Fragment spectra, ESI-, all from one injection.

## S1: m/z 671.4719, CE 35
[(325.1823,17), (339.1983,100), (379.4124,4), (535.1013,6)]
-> Tentative formulas, best first: C37H67O10- 0.22. RT = 117 s

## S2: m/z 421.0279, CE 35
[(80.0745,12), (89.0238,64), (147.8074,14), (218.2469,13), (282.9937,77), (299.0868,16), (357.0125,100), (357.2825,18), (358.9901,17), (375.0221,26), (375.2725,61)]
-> Mass differences fit CH2O2 + H2O to 357.0125. Tentative formulas, best first: C15H9N4O11- 0.20. The spectrum may be mixed. RT = 118 s

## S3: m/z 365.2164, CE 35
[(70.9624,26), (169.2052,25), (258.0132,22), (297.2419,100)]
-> Best ion formula, uncertain: C18H35O5S-. The selected precursor is its M+2 isotope peak. Confidence 0.51. RT = 118 s

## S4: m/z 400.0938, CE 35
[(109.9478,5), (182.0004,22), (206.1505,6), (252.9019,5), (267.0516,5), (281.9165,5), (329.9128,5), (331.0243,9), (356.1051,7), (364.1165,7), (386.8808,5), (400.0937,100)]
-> C21H19ClNO5-; most likely C21H20ClNO5 as [M-H]-. No structure assigned. This scan alone may not settle the call. Confidence 0.92. RT = 118 s.
Assigned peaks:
  182.0004 C8H5ClNO2-
  356.1051 C20H19ClNO3- loss of CO2
  364.1165 C21H18NO5- loss of HCl
  400.0937 precursor

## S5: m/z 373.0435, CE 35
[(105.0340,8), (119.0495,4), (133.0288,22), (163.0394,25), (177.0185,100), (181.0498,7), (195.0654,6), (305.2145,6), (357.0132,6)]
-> Tentative formulas, best first: C16H13N4O3S2- 0.32; C11H17O12S- 0.13. The spectrum may be mixed. RT = 119 s

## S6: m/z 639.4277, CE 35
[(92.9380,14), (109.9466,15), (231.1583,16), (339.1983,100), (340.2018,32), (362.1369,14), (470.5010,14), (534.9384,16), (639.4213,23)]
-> Tentative formulas, best first: C39H59O7- 0.22. RT = 119 s

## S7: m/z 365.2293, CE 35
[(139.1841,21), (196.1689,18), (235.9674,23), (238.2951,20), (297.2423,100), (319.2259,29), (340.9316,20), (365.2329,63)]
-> Unassigned. The spectrum may be mixed. RT = 120 s

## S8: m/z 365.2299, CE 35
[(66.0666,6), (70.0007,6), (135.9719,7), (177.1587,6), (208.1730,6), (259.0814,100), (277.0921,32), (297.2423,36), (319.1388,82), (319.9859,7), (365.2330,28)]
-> Likely metal adduct ion. Confidence 0.54. The spectrum may be mixed. RT = 123 s

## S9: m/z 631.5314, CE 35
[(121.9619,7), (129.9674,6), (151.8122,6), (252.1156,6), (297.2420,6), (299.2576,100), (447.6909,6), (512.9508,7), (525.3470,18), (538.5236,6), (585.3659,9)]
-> Tentative formulas, best first: C40H71O5- 0.16. The spectrum may be mixed. RT = 124 s

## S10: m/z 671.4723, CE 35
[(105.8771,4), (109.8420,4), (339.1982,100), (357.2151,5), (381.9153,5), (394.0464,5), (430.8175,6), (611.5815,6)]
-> Tentative formulas, best first: C37H67O10- 0.22. RT = 124 s

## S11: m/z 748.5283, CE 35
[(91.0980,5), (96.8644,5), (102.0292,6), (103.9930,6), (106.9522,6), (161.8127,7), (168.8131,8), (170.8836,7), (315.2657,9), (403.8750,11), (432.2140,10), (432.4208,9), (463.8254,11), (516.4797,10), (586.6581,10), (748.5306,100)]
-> The ion is C39H70N7O7-. Another ion of the same compound would help confirm this. RT = 124 s

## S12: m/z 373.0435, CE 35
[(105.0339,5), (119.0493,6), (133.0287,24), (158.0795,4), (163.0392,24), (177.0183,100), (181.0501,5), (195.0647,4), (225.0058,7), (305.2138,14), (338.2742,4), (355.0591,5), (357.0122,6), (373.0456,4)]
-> Tentative formulas, best first: C16H13N4O3S2- 0.20. The spectrum may be mixed. RT = 125 s

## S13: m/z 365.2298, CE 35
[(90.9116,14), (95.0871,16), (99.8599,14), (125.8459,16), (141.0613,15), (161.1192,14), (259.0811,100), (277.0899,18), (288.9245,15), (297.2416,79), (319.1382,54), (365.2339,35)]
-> Likely metal adduct ion. Confidence 0.54. The spectrum may be mixed. RT = 126 s

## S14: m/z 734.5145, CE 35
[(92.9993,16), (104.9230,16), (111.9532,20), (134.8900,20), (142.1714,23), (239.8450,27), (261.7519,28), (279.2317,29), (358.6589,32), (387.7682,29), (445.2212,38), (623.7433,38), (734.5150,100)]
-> The ion is C38H68N7O7-. Another ion of the same compound would help confirm this. Some main peaks are unassigned, so the spectrum may be mixed. RT = 128 s

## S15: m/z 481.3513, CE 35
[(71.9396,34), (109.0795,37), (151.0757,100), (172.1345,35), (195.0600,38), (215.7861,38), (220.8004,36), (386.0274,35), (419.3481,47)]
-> The ion is C28H49O6-. This scan alone may not settle the call. RT = 129 s

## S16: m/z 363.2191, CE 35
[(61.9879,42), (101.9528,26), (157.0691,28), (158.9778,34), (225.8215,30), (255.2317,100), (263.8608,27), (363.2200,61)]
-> Best ion formula, uncertain: C18H35O5S-. This scan alone may not settle the call. RT = 129 s

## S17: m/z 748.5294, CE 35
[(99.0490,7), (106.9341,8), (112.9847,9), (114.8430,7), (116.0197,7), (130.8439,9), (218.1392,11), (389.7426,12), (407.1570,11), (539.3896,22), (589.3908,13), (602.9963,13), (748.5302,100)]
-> The ion is C39H70N7O7-. Another ion of the same compound would help confirm this. RT = 131 s

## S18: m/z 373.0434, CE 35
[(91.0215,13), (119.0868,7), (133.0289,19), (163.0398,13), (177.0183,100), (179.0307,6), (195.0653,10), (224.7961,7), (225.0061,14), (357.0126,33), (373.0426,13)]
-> Tentative formulas, best first: C16H13N4O3S2- 0.30. RT = 131 s

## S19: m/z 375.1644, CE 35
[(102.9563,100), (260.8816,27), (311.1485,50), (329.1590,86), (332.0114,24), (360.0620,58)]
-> Best ion formula, uncertain: C17H27O9-. This scan alone may not settle the call. Some main peaks are unassigned, so the spectrum may be mixed. The spectrum may be mixed. RT = 132 s

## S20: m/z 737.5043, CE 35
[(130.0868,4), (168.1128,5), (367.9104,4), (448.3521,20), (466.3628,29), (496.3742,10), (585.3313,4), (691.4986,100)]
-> Mass differences fit CH2O2 to 691.4986. Tentative formulas, best first: C39H69N4O9- 0.09. RT = 133 s

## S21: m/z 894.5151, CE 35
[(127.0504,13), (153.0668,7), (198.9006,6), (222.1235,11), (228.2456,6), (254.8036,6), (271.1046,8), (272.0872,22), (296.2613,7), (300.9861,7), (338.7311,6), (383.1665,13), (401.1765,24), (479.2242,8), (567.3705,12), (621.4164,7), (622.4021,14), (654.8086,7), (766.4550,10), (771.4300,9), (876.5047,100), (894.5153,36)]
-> Best ion formula, uncertain: C43H72N7O13-. Confidence 0.69. RT = 133 s.
Structure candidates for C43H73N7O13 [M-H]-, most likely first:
  Verucopeptin, CCC(C)CC(C)CC(C)C=C(C)C1OC(O)(C(C)(O)C(=O)NC2C(=O)N3NCCCC3C(=O)N(O)CC(=O)N(C)CC(=O)NCC(=O)N(C)CC(=O)OC2C(C)C)CCC1OC: 27%
  other: 73%
Assigned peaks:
  127.0504 C5H7N2O2-
  153.0668 C7H9N2O2-
  222.1235 C11H16N3O2-
  296.2613 C18H34NO2-
  876.5047 C43H70N7O12- loss of H2O
  894.5153 precursor

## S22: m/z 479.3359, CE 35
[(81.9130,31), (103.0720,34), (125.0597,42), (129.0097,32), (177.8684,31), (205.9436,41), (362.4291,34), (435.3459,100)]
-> Best ion formula, uncertain: C28H47O6-. This scan alone may not settle the call. The spectrum may be mixed. RT = 133 s

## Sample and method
Sample origin: Homo sapiens
MS platform: Obitrap ID-X Tribrid
Sample: decomposition stage: Skeletonised; time: 219 days post-mortem; clinical group: deceased body donor; material: tibial bone; method: HILIC, negative ESI, metabolomics
Dataset: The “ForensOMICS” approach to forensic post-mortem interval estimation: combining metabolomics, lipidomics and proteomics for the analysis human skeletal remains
